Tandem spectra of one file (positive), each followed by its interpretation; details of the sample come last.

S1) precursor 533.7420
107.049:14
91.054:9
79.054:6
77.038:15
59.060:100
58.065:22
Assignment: By mass alone: 107.049 C7H7O+, 91.054 C7H7+, 79.054 C6H7+, 77.038 C6H5+, 59.060 C2H7N2+, 58.065 C3H8N+. RT = 276 s

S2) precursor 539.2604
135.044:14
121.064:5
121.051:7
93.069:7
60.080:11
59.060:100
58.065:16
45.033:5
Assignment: By mass alone: 121.051 C5H5N4+, 59.060 C2H7N2+, 58.065 C3H8N+. RT = 277 s

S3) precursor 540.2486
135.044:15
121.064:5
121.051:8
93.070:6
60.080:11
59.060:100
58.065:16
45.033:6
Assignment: By mass alone: 121.051 C5H5N4+, 93.070 C7H9+, 59.060 C2H7N2+, 58.065 C3H8N+. RT = 278 s

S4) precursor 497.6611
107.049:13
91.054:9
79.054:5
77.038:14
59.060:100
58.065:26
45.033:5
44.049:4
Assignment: By mass alone: 107.049 C7H7O+, 91.054 C7H7+, 79.054 C6H7+, 77.038 C6H5+, 59.060 C2H7N2+, 58.065 C3H8N+. RT = 279 s

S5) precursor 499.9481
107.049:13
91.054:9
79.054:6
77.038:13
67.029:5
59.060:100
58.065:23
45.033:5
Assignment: By mass alone: 107.049 C7H7O+, 91.054 C7H7+, 77.038 C6H5+, 59.060 C2H7N2+, 58.065 C3H8N+. RT = 280 s

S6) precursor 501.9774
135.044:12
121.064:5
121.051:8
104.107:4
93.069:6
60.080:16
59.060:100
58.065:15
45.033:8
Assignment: By mass alone: 121.051 C5H5N4+, 60.080 C3H10N+, 59.060 C2H7N2+, 58.065 C3H8N+. RT = 283 s

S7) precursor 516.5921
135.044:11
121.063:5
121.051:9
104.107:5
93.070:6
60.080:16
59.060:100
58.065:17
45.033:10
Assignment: By mass alone: 121.051 C5H5N4+, 93.070 C7H9+, 59.060 C2H7N2+, 58.065 C3H8N+. RT = 284 s

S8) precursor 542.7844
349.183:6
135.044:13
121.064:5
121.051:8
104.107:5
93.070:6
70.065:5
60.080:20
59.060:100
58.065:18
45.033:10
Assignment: By mass alone: 121.051 C5H5N4+, 93.070 C7H9+, 60.080 C3H10N+, 59.060 C2H7N2+, 58.065 C3H8N+. RT = 285 s

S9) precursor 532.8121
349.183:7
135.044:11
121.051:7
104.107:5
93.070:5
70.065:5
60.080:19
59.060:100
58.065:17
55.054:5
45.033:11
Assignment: By mass alone: 121.051 C5H5N4+, 104.107 C5H14NO+, 93.070 C7H9+, 59.060 C2H7N2+, 58.065 C3H8N+. RT = 286 s

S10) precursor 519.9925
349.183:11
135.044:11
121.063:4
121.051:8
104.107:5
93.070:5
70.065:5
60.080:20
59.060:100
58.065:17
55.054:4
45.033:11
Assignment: By mass alone: 121.051 C5H5N4+, 93.070 C7H9+, 59.060 C2H7N2+, 58.065 C3H8N+. RT = 287 s

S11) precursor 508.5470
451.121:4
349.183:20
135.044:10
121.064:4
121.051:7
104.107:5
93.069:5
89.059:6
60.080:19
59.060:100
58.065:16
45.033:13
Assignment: By mass alone: 121.051 C5H5N4+, 89.059 C4H9O2+, 59.060 C2H7N2+, 58.065 C3H8N+. RT = 288 s

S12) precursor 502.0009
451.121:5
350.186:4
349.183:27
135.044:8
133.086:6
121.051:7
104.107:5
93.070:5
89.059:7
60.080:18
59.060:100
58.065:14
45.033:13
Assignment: By mass alone: 121.051 C5H5N4+, 93.070 C7H9+, 89.059 C4H9O2+, 59.060 C2H7N2+, 58.065 C3H8N+. RT = 290 s

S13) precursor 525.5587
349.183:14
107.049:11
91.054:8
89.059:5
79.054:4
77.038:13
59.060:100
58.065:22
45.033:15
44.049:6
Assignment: By mass alone: 107.049 C7H7O+, 91.054 C7H7+, 77.038 C6H5+, 59.060 C2H7N2+, 58.065 C3H8N+. RT = 290 s

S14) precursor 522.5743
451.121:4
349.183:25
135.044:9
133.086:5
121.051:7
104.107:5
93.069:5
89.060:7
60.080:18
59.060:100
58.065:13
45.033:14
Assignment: By mass alone: 121.051 C5H5N4+, 104.107 C5H14NO+, 93.069 C7H9+, 89.060 C4H9O2+, 60.080 C3H10N+, 59.060 C2H7N2+, 58.065 C3H8N+. RT = 290 s

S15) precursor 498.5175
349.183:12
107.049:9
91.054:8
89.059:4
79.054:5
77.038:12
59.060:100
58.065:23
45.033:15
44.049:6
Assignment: By mass alone: 107.049 C7H7O+, 91.054 C7H7+, 79.054 C6H7+, 77.038 C6H5+, 59.060 C2H7N2+, 58.065 C3H8N+. RT = 291 s

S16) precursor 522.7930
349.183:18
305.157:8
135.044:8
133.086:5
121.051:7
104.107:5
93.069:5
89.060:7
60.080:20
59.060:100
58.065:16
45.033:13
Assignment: By mass alone: 121.051 C5H5N4+, 104.107 C5H14NO+, 89.060 C4H9O2+, 60.080 C3H10N+, 59.060 C2H7N2+, 58.065 C3H8N+. RT = 291 s

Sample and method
Study organism: Water
Sample: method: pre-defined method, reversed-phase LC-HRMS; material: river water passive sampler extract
